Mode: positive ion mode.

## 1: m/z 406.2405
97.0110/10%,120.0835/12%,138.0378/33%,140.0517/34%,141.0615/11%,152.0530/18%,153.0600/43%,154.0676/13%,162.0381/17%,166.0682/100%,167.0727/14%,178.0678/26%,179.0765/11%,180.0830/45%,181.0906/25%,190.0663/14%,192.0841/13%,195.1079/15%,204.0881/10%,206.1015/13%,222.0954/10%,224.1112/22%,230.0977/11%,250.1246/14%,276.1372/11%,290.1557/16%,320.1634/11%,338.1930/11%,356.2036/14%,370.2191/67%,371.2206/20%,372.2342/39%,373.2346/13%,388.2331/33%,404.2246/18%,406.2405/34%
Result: Ion formula probably C23H36NO3S+. Retention time: 7.1 min.
Peak assignments: 406.2405: C23H36NO3S+ precursor; 370.2191: C23H32NOS+ (loss of 2 H2O); 356.2036: C22H30NOS+ (loss of CH6O2); 338.1930: C22H28NS+ (loss of CH8O3); 290.1557: C17H24NOS+; 250.1246: C14H20NOS+; 224.1112: C12H18NOS+; 222.0954: C12H16NOS+; 195.1079: C11H17NS+•; 192.0841: C11H14NS+; 180.0830: C10H14NS+; 179.0765: C10H13NS+•; 162.0381: C9H8NS+; 154.0676: C8H12NS+; 138.0378: C7H8NS+; 120.0835: C5H14NS+; 97.0110: C5H5S+

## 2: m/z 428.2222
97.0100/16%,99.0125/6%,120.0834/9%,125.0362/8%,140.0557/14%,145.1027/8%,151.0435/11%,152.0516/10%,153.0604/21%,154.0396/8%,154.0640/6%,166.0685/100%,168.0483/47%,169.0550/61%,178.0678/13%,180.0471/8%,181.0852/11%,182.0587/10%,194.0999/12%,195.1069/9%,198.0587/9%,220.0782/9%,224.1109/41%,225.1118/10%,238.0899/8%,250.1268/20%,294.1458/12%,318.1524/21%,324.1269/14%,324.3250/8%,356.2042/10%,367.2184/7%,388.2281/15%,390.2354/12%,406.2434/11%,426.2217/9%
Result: Tentative formulas, best first: C20H34N3O5S+ 0.14. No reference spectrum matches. Retention time: 7.1 min.

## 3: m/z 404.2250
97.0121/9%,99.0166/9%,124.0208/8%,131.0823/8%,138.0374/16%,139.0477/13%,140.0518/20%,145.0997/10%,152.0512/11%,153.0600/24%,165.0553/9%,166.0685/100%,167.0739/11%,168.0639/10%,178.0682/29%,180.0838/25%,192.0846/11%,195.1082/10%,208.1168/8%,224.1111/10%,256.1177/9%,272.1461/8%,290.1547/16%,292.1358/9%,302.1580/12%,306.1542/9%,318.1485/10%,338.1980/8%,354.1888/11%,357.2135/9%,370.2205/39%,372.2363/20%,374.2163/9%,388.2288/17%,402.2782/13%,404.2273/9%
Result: Tentative formulas, best first: C23H34NO3S+ 0.37. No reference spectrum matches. Retention time: 7.2 min.

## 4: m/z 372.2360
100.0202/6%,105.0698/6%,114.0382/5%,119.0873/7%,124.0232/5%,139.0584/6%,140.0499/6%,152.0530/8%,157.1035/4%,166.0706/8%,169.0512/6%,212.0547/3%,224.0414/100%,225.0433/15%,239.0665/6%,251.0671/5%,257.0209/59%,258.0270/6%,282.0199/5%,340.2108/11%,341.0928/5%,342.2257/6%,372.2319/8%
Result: Losses from the precursor: CH4O to 340.2108. Low-mass fragments fit 105.0698 C8H9+. No formula scored well. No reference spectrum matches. Retention time: 7.6 min.

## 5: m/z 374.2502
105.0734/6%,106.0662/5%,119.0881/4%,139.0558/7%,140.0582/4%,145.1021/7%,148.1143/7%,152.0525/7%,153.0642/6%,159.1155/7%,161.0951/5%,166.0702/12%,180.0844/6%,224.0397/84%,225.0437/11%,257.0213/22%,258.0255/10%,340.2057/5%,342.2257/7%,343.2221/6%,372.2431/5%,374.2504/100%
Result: Ion formula C23H36NOS+; adduct and structure open. Retention time: 7.6 min.

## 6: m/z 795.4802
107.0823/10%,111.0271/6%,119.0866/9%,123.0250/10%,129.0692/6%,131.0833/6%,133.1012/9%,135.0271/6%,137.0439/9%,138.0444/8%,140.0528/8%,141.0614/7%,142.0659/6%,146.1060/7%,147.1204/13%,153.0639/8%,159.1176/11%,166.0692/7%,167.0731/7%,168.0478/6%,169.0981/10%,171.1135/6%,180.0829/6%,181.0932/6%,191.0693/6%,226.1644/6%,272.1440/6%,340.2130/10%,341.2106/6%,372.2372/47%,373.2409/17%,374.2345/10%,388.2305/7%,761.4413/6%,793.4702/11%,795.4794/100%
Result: Low-mass fragments fit 159.1176 C12H15+, 142.0659 C10H8N+, 133.1012 C10H13+, 129.0692 C10H9+. No formula scored well. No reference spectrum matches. Retention time: 7.7 min.

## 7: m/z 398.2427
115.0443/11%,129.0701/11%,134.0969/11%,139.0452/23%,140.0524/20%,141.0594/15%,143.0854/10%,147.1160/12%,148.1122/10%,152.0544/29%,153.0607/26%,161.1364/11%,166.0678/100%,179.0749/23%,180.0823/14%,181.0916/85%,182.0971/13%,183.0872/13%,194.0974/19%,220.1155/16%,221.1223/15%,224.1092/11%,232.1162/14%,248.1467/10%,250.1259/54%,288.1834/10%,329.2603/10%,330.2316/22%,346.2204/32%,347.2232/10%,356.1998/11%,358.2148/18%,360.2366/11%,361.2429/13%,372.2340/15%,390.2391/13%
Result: Low-mass fragments fit 148.1122 C10H14N+, 143.0854 C11H11+, 134.0969 C9H12N+, 129.0701 C10H9+. No formula scored well. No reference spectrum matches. Retention time: 7.7 min.

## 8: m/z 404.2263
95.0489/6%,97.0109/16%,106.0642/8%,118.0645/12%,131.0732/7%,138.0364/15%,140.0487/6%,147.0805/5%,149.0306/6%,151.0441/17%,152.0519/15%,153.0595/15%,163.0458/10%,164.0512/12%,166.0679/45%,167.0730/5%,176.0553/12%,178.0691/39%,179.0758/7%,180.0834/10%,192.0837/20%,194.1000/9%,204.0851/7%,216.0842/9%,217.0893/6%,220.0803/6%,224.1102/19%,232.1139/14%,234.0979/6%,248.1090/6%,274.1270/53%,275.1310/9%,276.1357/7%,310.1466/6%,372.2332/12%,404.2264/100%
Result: Ion formula probably C23H34NO3S+. Retention time: 7.7 min.
Peak assignments: 404.2264: C23H34NO3S+ precursor; 310.1466: C16H24NO3S+ (loss of C7H10); 274.1270: C16H20NOS+; 248.1090: C14H18NOS+; 232.1139: C14H18NS+; 224.1102: C12H18NOS+; 220.0803: C12H14NOS+; 217.0893: C10H17O3S+; 216.0842: C13H14NS+; 204.0851: C12H14NS+; 194.1000: C11H16NS+; 192.0837: C11H14NS+; 180.0834: C10H14NS+; 179.0758: C10H13NS+•; 163.0458: C9H9NS+•; 151.0441: C8H9NS+•; 147.0805: C10H11O+; 138.0364: C7H8NS+; 131.0732: C9H9N+•; 118.0645: C8H8N+; 106.0642: C7H8N+; 97.0109: C5H5S+; 95.0489: C6H7O+

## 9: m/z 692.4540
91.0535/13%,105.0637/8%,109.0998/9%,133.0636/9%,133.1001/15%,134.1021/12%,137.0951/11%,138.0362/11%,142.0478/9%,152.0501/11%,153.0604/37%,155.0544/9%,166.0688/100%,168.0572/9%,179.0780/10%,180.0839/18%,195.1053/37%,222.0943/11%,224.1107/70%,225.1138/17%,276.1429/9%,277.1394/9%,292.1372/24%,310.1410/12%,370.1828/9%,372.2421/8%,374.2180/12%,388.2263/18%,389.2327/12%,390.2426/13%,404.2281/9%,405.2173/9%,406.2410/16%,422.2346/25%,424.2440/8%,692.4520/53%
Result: Low-mass fragments fit 91.0535 C7H7+. No formula scored well. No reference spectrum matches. Retention time: 7.8 min.

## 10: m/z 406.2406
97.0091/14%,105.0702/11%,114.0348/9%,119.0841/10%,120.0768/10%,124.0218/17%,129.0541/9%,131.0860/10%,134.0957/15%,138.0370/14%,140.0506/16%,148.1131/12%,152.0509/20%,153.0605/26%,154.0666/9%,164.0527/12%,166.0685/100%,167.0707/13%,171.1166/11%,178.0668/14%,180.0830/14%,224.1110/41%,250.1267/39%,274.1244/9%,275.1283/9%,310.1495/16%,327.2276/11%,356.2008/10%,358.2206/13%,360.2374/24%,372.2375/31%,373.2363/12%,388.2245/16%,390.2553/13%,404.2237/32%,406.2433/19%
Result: Ion formula probably C23H36NO3S+. A better scan would help confirm this. Retention time: 7.8 min.
Peak assignments: 406.2433: C23H36NO3S+ precursor; 360.2374: C22H34NOS+ (loss of CH2O2); 358.2206: C22H32NOS+ (loss of CH4O2); 274.1244: C16H20NOS+; 250.1267: C14H20NOS+; 224.1110: C12H18NOS+; 180.0830: C10H14NS+; 171.1166: C13H15+; 164.0527: C9H10NS+; 148.1131: C10H14N+; 138.0370: C7H8NS+; 134.0957: C9H12N+; 131.0860: C10H11+; 129.0541: C6H9O3+; 124.0218: C6H6NS+; 105.0702: C8H9+

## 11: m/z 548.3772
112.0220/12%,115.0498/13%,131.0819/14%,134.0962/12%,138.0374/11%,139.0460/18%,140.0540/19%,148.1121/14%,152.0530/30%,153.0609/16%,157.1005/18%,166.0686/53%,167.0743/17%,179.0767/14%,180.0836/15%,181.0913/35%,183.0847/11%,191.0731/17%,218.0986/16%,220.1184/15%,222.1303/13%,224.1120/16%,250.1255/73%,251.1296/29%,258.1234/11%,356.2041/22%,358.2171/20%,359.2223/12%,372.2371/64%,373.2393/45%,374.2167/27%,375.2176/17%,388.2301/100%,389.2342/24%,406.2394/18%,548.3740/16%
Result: Low-mass fragments fit 157.1005 C12H13+, 148.1121 C10H14N+, 134.0962 C9H12N+, 115.0498 C4H7N2O2+. No formula scored well. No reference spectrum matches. Retention time: 8.0 min.

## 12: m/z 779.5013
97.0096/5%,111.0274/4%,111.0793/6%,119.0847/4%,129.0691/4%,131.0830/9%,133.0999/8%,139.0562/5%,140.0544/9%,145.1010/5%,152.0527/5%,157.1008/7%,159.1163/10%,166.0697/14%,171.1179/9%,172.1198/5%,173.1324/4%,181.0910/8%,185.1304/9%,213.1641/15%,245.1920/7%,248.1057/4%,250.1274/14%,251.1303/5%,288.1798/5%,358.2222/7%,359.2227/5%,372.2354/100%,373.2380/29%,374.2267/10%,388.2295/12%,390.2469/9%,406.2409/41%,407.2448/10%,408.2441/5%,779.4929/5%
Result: Low-mass fragments fit 171.1179 C13H15+, 159.1163 C12H15+, 157.1008 C12H13+. No formula scored well. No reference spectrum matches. Retention time: 8.0 min.

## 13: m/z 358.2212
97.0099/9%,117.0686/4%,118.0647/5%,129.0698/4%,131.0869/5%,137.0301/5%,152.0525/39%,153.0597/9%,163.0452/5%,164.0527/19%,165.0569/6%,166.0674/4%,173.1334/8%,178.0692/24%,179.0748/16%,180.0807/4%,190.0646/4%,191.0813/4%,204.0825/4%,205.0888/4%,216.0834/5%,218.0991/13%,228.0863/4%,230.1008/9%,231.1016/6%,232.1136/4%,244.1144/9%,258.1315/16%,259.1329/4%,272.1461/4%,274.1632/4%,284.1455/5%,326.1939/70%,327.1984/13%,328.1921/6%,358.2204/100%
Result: C22H32NOS+; most likely C22H31NOS as [M+H]+. No structure assigned. Retention time: 8.7 min.
Chance of each structure for C22H31NOS [M+H]+: 0.11 C=CCC(CCC=CC=CCCC=Cc1csc(C2CC2C)n1)OC (in silico); 0.10 C=CCC(O)CCC(C)=CC=CCCC=Cc1csc(C2CC2C)n1; 0.79 not listed
Peak assignments: 358.2204: C22H32NOS+ precursor; 326.1939: C21H28NS+ (loss of CH4O); 284.1455: C18H22NS+ (loss of C4H10O); 274.1632: C17H24NS+ (loss of C5H8O); 272.1461: C17H22NS+ (loss of C5H10O); 258.1315: C16H20NS+; 244.1144: C15H18NS+; 230.1008: C14H16NS+; 218.0991: C13H16NS+; 216.0834: C13H14NS+; 173.1334: C13H17+; 164.0527: C9H10NS+; 129.0698: C10H9+; 118.0647: C8H8N+; 97.0099: C5H5S+

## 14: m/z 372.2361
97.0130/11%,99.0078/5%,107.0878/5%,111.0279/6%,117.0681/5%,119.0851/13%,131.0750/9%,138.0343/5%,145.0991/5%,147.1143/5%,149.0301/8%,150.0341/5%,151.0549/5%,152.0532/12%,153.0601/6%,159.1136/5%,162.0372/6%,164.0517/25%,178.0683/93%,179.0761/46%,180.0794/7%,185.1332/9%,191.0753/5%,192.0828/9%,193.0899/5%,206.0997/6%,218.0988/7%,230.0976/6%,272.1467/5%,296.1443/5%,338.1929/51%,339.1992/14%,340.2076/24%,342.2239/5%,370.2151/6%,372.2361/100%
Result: Ion formula probably C23H34NOS+. Retention time: 8.7 min.
Chance of each structure for C23H33NOS [M+H]+: 0.33 C=CCC(CCC(C)=CC=CCCC=Cc1csc(C2CC2C)n1)OC; 0.11 C=CCC(CCC(C)=CC=CCCC=Cc1nc(C2CC2C)cs1)OC; 0.56 not listed
Peak assignments: 372.2361: C23H34NOS+ precursor; 342.2239: C22H32NS+ (loss of CH2O); 340.2076: C22H30NS+ (loss of CH4O); 338.1929: C22H28NS+ (loss of CH6O); 272.1467: C17H22NS+; 218.0988: C13H16NS+; 206.0997: C12H16NS+; 192.0828: C11H14NS+; 185.1332: C14H17+; 179.0761: C10H13NS+•; 164.0517: C9H10NS+; 162.0372: C9H8NS+; 151.0549: C12H7+; 119.0851: C9H11+

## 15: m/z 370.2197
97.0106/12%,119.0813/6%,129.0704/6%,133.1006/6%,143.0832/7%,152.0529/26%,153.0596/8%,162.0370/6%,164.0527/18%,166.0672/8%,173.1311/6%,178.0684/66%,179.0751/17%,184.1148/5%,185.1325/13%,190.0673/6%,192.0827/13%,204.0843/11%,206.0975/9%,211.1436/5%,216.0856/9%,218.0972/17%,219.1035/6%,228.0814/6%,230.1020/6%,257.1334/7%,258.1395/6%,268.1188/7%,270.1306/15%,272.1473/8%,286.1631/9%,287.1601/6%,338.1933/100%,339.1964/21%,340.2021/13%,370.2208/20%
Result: Losses from the precursor: CH4O to 338.1933. Low-mass fragments fit 133.1006 C10H13+, 129.0704 C10H9+, 119.0813 C4H11N2O2+. No formula scored well. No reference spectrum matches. Retention time: 8.8 min.

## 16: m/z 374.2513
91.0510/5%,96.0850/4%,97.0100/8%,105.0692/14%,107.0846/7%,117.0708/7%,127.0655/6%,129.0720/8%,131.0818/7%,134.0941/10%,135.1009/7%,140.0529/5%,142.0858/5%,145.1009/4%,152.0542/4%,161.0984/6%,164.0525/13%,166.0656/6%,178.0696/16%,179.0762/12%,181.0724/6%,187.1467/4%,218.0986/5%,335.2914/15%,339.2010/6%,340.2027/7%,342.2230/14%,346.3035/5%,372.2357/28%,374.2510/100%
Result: C23H36NOS+; most likely C23H35NOS as [M+H]+. No structure assigned. Retention time: 8.8 min.

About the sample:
Organism: Cyanobacteria
MS platform: maXis
Study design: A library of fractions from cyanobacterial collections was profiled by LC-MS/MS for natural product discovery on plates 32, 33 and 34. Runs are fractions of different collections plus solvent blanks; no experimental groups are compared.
Title: Cyanobacteria Plate 32 33 34
Repository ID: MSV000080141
